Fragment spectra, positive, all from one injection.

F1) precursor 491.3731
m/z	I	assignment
473.363	20.3	C30H49O4+ (loss of H2O)
455.351	26.0
401.305	41.0	C26H41O3+ (loss of C4H10O2)
383.294	100.0
365.285	14.2
201.164	12.0	C15H21+
161.133	12.9	C12H17+
135.117	14.0	C10H15+
121.101	13.0	C9H13+
119.086	16.5	C9H11+
Identity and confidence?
Ion formula C30H51O5+; adduct and structure open. Elutes at 3.7 min.

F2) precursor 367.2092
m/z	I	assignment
367.209	64.3	C18H32NaO6+ (precursor)
349.199	2.8
333.203	16.9
221.114	14.6
207.099	100.0	C10H16NaO3+ (loss of C8H16O3)
205.120	6.8	C11H18NaO2+ (loss of C7H14O4)
135.079	2.4
91.950	2.1
Which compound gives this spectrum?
Ion formula probably C18H32NaO6+. Elutes at 3.7 min.
Candidates for C18H32O6 [M+Na]+, with the chance of each: CCCCCC(OO)C1CC(C=CCCCCCCC(=O)O)OO1 (in silico) (0.14); not listed (0.86)

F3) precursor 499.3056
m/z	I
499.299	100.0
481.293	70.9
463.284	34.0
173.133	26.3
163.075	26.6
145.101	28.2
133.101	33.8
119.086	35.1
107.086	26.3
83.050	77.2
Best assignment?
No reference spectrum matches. No formula scored well. Fragments with one fitting formula: 173.133 C13H17+, 145.101 C11H13+, 119.086 C9H11+, 107.086 C8H11+, 83.050 C5H7O+. Elutes at 3.7 min.

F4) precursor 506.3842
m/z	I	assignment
471.349	81.8	C30H47O4+ (loss of H2O + NH3)
453.337	89.9	C30H45O3+ (loss of 2 H2O + NH3)
435.325	46.9
399.289	100.0
381.279	43.2
199.149	30.5	C15H19+
187.148	26.0	C14H19+
173.133	25.9	C13H17+
159.117	34.8	C12H15+
133.101	27.1
What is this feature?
C30H52NO5+; most likely C30H48O5 as [M+NH4]+. No structure assigned. Elutes at 3.7 min.
Candidates for C30H48O5 [M+NH4]+, with the chance of each: CC1CC(C(O)C(C)(C)O)OC2C1C1(C)CCC34CC35CCC(=O)C(C)(C)C5CCC4C1(C)C2O (0.31); alisol F, CC1CC(C(O)C(C)(C)O)OC2CC3(C)C(=C12)CC(O)C1C2(C)CCC(=O)C(C)(C)C2CCC13C (0.13); not listed (0.56)

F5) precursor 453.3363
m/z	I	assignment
453.340	100.0	C30H45O3+ (precursor)
435.330	29.3
199.148	17.8	C15H19+
173.133	26.0	C13H17+
161.133	21.6	C12H17+
159.117	20.4	C12H15+
145.101	17.4	C11H13+
133.101	19.5
119.086	24.5	C9H11+
95.086	21.5	C7H11+
What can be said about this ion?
Ion formula C30H45O3+; adduct and structure open. Elutes at 3.7 min.

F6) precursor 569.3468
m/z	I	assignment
569.347	64.6	C34H49O7+ (precursor)
431.294	81.4	C30H39O2+ (loss of C4H10O5)
293.225	26.1
199.148	23.3	C15H19+
175.148	100.0	C13H19+
159.116	20.5	C12H15+
157.101	17.3
133.101	24.2
119.086	38.1	C9H11+
83.050	24.9	C5H7O+
Identity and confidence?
Ion formula probably C34H49O7+. Elutes at 3.8 min.

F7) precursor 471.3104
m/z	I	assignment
345.241	75.8
327.230	57.8
133.101	53.8
121.101	56.6	C9H13+
119.086	54.2	C9H11+
109.065	58.4	C7H9O+
107.086	100.0	C8H11+
97.065	59.2	C6H9O+
95.086	52.5	C7H11+
81.071	78.6	C6H9+
What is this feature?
Ion formula probably C29H43O5+. Elutes at 3.8 min.

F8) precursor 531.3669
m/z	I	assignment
531.366	100.0	C30H52NaO6+ (precursor)
513.352	12.6
495.341	4.4
471.345	8.7	C28H48NaO4+ (loss of C2H4O2)
453.336	8.6
381.279	5.4	C24H38NaO2+ (loss of C6H14O4)
195.099	64.4	C9H16NaO3+
159.116	10.5	C12H15+
145.101	4.5	C11H13+
95.086	9.1	C7H11+
Which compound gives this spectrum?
Ion formula probably C30H52NaO6+. Elutes at 3.8 min.

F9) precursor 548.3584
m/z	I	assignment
513.321	99.0	C31H45O6+ (loss of H2O + NH3)
495.310	74.1
481.295	41.2	C30H41O5+ (loss of CH9NO2)
463.285	37.7	C30H39O4+ (loss of CH11NO3)
421.237	100.0
173.133	21.2	C13H17+
173.096	36.8	C12H13O+
145.101	18.3	C11H13+
133.101	28.3
119.086	18.0	C9H11+
Identity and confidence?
Ion formula probably C31H50NO7+. Elutes at 3.9 min.
Candidates for C31H46O7 [M+NH4]+, with the chance of each: methyl ganoderate A, COC(=O)C(C)CC(=O)CC(C)C1CC(O)C2(C)C3=C(C(=O)CC12C)C1(C)CCC(=O)C(C)(C)C1CC3O (0.13); not listed (0.87)

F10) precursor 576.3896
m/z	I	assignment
576.390	100.0	C33H54NO7+ (precursor)
516.913	5.4
513.321	25.7	C31H45O6+ (loss of C2H9NO)
495.313	11.7	C31H43O5+ (loss of C2H11NO2)
481.296	6.3	C30H41O5+ (loss of C3H13NO2)
463.284	17.6	C30H39O4+ (loss of C3H15NO3)
421.238	25.5
292.923	4.9
247.169	6.0
84.925	4.8
Which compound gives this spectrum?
Ion formula probably C33H54NO7+. Elutes at 3.9 min.

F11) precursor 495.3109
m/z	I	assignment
495.310	100.0	C31H43O5+ (precursor)
463.283	44.8
421.237	38.5	C27H33O4+ (loss of C4H10O)
173.096	33.2	C12H13O+
159.117	11.2	C12H15+
157.101	13.7	C12H13+
145.101	27.3	C11H13+
133.101	14.2
119.086	11.5	C9H11+
107.086	12.1	C8H11+
Which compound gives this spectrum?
Ion formula probably C31H43O5+. Elutes at 3.9 min.

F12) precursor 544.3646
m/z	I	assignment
544.366	100.0	C32H50NO6+ (precursor)
526.354	4.3	C32H48NO5+ (loss of H2O)
512.339	37.4	C31H46NO5+ (loss of CH4O)
295.207	2.4	C21H27O+
159.117	2.5	C12H15+
149.096	2.1	C10H13O+
123.081	5.0	C8H11O+
100.076	8.1	C5H10NO+
83.050	30.3	C5H7O+
58.066	17.1	C3H8N+
Identity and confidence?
Ion formula probably C32H50NO6+. Elutes at 3.9 min.

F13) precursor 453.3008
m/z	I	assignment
453.300	100.0	C29H41O4+ (precursor)
435.279	42.6
171.117	22.6	C13H15+
159.117	26.6	C12H15+
147.117	19.5	C11H15+
133.101	24.4
119.086	24.9	C9H11+
109.065	22.9	C7H9O+
107.086	21.1	C8H11+
95.086	23.9	C7H11+
Annotation?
Ion formula probably C29H41O4+. Elutes at 4.0 min.

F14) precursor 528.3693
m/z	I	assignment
528.370	100.0	C32H50NO5+ (precursor)
451.323	2.8	C30H43O3+ (loss of C2H7NO2)
407.053	2.9
407.007	2.2
123.081	3.0	C8H11O+
121.102	3.0	C9H13+
100.076	2.2	C5H10NO+
95.087	2.2
83.050	20.3	C5H7O+
58.066	11.9	C3H8N+
Identity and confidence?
Ion formula probably C32H50NO5+. Elutes at 4.1 min.

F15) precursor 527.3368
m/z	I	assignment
527.336	100.0	C32H47O6+ (precursor)
509.325	35.4
481.296	18.5	C30H41O5+ (loss of C2H6O)
463.285	19.6	C30H39O4+ (loss of C2H8O2)
421.236	42.0
173.132	13.2	C13H17+
173.096	30.5	C12H13O+
145.101	17.3	C11H13+
133.101	18.8
119.086	17.7	C9H11+
What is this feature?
Ion formula probably C32H47O6+. This scan alone may not settle the call. Elutes at 4.1 min.
Candidates for C32H46O6 [M+H]+, with the chance of each: CC(=O)OC1CCC2(C)C3=CCC45C(=O)OC(C)(C6CCC(C)(C)O6)C4(O)CCC5(C)C3=CCC2C1(C)C (0.23); not listed (0.77)

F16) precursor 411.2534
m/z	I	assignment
411.253	100.0	C26H35O4+ (precursor)
393.242	44.6	C26H33O3+ (loss of H2O)
375.232	12.1	C26H31O2+ (loss of 2 H2O)
369.242	45.1
269.154	26.0	C18H21O2+ (loss of C8H14O2)
195.117	10.9	C15H15+
145.102	8.7	C11H13+
143.086	10.2	C11H11+
135.117	9.4	C10H15+
107.086	9.6	C8H11+
Which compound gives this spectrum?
Ion formula C26H35O4+; adduct and structure open. Elutes at 4.1 min.

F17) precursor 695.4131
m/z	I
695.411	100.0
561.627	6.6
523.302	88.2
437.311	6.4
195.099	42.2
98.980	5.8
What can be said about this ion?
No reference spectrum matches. Candidate ion formulas, none certain: C39H60NaO9+, score 0.25. Elutes at 4.2 min.

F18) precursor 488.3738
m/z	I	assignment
488.374	100.0	C30H50NO4+ (precursor)
399.288	20.3
381.279	22.6
363.268	30.9
161.096	10.2	C11H13O+
159.117	10.0	C12H15+
145.101	10.6	C11H13+
135.117	20.5	C10H15+
133.101	14.2
119.086	12.4	C9H11+
Identity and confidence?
Ion formula probably C30H50NO4+. Elutes at 4.2 min.

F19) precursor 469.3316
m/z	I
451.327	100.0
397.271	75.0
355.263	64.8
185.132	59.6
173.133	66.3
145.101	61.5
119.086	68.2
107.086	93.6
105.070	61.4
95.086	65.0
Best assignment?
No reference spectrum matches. No formula scored well. Fragments with one fitting formula: 173.133 C13H17+, 145.101 C11H13+, 119.086 C9H11+, 107.086 C8H11+, 105.070 C8H9+, 95.086 C7H11+. Elutes at 4.2 min.

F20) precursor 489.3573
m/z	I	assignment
489.358	100.0	C30H49O5+ (precursor)
471.347	24.8	C30H47O4+ (loss of H2O)
431.314	29.3
413.303	22.2
399.288	34.4
381.278	30.2
255.210	21.1
159.117	14.7	C12H15+
119.085	17.4	C9H11+
107.086	17.1	C8H11+
Which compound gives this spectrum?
Ion formula C30H49O5+; adduct and structure open. Elutes at 4.2 min.

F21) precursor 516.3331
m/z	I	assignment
481.295	100.0	C30H41O5+ (loss of H2O + NH3)
463.284	77.0	C30H39O4+ (loss of 2 H2O + NH3)
445.274	34.6	C30H37O3+ (loss of H9NO3)
403.226	32.9	C27H31O3+ (loss of C3H15NO3)
173.096	25.6	C12H13O+
159.117	22.1	C12H15+
133.101	25.7
119.086	26.4	C9H11+
107.086	20.8	C8H11+
83.050	49.9	C5H7O+
Identity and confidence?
Ion formula probably C30H46NO6+. Elutes at 4.3 min.

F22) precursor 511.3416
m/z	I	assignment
511.341	100.0	C30H48NaO5+ (precursor)
433.310	16.1
295.241	10.6
161.133	8.2	C12H17+
159.117	11.9	C12H15+
135.117	14.3	C10H15+
133.101	9.6
119.086	9.3	C9H11+
107.086	11.7	C8H11+
83.050	14.0	C5H7O+
Annotation?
Ion formula probably C30H48NaO5+. Another ion of the same compound would help confirm this. Elutes at 4.3 min.

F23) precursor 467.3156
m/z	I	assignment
467.315	100.0	C30H43O4+ (precursor)
449.306	28.4	C30H41O3+ (loss of H2O)
395.257	33.8
327.233	16.7	C22H31O2+ (loss of C8H12O2)
309.221	73.0
171.117	14.7	C13H15+
159.117	15.5	C12H15+
107.086	16.7	C8H11+
95.086	16.7	C7H11+
69.034	19.6	C4H5O+
Annotation?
Ion formula C30H43O4+; adduct and structure open. Elutes at 4.3 min.

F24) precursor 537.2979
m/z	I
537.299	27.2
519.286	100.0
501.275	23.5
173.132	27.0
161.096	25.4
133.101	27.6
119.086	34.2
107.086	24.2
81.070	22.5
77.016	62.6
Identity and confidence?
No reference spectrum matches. No formula scored well. Fragments with one fitting formula: 173.132 C13H17+, 119.086 C9H11+, 107.086 C8H11+, 81.070 C6H9+. Elutes at 4.3 min.

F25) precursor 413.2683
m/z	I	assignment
413.266	34.0	C26H37O4+ (precursor)
395.257	100.0
353.211	23.7	C23H29O3+ (loss of C3H8O)
335.201	38.5	C23H27O2+ (loss of C3H10O2)
173.096	53.0	C12H13O+
171.117	19.6	C13H15+
161.096	39.5	C11H13O+
133.101	21.1
107.086	20.2	C8H11+
93.070	20.5	C7H9+
Identity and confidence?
Ion formula C26H37O4+; adduct and structure open. Elutes at 4.4 min.

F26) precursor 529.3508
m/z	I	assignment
529.350	100.0	C30H50NaO6+ (precursor)
511.343	2.1	C30H48NaO5+ (loss of H2O)
497.324	10.3	C29H46NaO5+ (loss of CH4O)
495.346	4.5
479.314	8.6
397.271	52.5	C24H38NaO3+ (loss of C6H12O3)
381.241	2.2	C23H34NaO3+ (loss of C7H16O3)
193.083	9.8
161.057	8.7	C8H10NaO2+
149.057	5.9	C7H10NaO2+
Which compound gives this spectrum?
Ion formula probably C30H50NaO6+. Elutes at 4.5 min.

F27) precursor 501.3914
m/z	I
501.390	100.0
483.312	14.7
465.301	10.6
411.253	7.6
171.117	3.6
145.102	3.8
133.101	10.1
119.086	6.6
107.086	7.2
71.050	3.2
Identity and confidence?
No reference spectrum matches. No formula scored well. Fragments with one fitting formula: 171.117 C13H15+, 145.102 C11H13+, 119.086 C9H11+, 107.086 C8H11+, 71.050 C4H7O+. Elutes at 4.5 min.

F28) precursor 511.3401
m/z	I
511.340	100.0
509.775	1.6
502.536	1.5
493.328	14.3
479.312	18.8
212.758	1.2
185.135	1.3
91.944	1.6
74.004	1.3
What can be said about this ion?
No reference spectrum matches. Candidate ion formulas, none certain: C27H47N2O7+, score 0.15. Elutes at 4.6 min.

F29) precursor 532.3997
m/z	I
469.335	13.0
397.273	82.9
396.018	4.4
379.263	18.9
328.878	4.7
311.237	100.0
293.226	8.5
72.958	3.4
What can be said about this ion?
Ion formula probably C32H54NO5+. Elutes at 4.7 min.

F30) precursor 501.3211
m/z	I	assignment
501.322	100.0	C30H45O6+ (precursor)
483.309	71.6
465.300	33.1	C30H41O4+ (loss of 2 H2O)
429.264	34.8	C26H37O5+ (loss of C4H8O)
393.241	31.4
147.117	31.2	C11H15+
133.101	37.7
119.086	40.6	C9H11+
107.086	41.1	C8H11+
99.044	27.0	C5H7O2+
What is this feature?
Ion formula C30H45O6+; adduct and structure open. Elutes at 4.8 min.

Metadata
Organism: Aglaia simplicifolia
MS platform: Q Exactive
Extract: ethyl acetate (100%)
Material: leaves
Method: Q Exactive, reverse phase C18, ESI positive
Project: sdiv ecometabolomics toydataset
Keywords: ecometabolomics
Accession: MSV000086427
